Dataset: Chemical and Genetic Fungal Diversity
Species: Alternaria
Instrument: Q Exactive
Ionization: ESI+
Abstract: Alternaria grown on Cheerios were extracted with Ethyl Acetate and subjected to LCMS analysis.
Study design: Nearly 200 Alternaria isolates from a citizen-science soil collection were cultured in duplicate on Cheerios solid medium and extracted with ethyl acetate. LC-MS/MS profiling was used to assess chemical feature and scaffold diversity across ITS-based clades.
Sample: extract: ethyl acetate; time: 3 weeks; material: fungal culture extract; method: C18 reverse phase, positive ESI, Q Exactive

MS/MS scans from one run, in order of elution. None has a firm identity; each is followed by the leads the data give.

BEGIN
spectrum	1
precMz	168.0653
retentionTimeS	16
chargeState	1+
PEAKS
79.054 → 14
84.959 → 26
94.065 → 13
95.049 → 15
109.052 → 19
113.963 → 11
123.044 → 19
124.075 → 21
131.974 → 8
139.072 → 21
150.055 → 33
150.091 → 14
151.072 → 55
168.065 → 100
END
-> Precursor loses H2O to 150.055, CO2 to 124.075, CH3NO to 123.044, C2H2O3 to 94.065. C8H10NO3+; most likely C8H9NO3 as [M+H]+. No structure assigned. Confidence 0.90.
Ranked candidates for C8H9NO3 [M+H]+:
Pyridoxal, Cc1ncc(CO)c(C=O)c1O 0.07
5-Hydroxy-2,3,3a,4,5,7a-hexahydro-1H-isoindole-1,3-dione, O=C1NC(=O)C2CC(O)C=CC12 0.07
O=C1NC(=O)C2C(O)C=CCC12 0.05
3a,4,5,6,7,7a-hexahydro-4,7-epoxyisoindole-1,3-dione, O=C1NC(=O)C2C3CCC(O3)C12 0.04
not listed 0.77

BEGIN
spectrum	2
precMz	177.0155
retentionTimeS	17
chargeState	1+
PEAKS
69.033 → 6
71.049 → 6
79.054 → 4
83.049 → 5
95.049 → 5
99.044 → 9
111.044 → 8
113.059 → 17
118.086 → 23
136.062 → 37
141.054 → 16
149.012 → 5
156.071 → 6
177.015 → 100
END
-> Ion formula C7H6NaO4+; adduct and structure open. This ion alone may not settle the call.

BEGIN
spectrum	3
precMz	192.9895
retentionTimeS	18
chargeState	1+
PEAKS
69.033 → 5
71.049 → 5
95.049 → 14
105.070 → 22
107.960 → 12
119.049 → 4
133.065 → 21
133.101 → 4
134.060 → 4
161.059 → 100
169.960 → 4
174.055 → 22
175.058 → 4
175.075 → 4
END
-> Ion formula probably C7H6KO4+. This ion alone may not settle the call. Some main peaks are unassigned, so the spectrum may be mixed.

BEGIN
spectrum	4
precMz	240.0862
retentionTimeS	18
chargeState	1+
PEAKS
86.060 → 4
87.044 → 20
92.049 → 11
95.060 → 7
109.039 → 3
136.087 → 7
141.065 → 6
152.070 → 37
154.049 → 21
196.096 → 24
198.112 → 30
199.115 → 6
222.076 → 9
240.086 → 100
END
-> Precursor loses H2O to 222.076, CO2 to 196.096. Ion formula probably C11H14NO5+. This spectrum alone may not be enough to confirm it. Confidence 0.67.

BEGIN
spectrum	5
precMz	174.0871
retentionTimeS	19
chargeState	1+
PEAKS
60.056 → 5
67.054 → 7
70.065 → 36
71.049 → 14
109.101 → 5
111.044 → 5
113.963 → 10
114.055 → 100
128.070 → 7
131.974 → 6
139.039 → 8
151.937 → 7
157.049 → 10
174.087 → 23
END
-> Fragments: 114.055 C5H8NO2+, 71.049 C4H7O+, 70.065 C4H8N+, 67.054 C5H7+. C6H12N3O3+; most likely C6H11N3O3 as [M+H]+. No structure assigned. Confidence 0.82.
Ranked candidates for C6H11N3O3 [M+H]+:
2-oxoarginine, N=C(N)NCCCC(=O)C(=O)O 0.53
not listed 0.47

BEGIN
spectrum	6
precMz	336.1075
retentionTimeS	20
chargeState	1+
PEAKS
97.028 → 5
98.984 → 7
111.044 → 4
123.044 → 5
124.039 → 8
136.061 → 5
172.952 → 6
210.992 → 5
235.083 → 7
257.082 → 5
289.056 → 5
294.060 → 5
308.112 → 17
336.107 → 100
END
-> Precursor loses CO to 308.112, C3H6 to 294.060. Ion formula C16H18NO7+; adduct and structure open. A better scan would help confirm this. Confidence 0.91.

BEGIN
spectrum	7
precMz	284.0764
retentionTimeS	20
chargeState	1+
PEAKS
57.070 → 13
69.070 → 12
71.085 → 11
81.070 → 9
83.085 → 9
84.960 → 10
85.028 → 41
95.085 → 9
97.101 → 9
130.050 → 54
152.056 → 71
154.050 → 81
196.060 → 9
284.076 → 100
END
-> Low-mass fragments fit 154.050 C7H8NO3+, 130.050 C5H8NO3+, 85.028 C4H5O2+, 83.085 C6H11+, 81.070 C6H9+, 71.085 C5H11+, 69.070 C5H9+, 57.070 C4H9+.

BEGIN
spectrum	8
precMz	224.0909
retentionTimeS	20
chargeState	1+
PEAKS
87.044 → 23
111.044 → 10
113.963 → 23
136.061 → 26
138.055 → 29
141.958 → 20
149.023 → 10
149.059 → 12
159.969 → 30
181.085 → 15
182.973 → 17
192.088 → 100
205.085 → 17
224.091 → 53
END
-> Precursor loses HNCO to 181.085, C2H5NO2 to 149.059. Ion formula C11H14NO4+; adduct and structure open. A better scan would help confirm this.
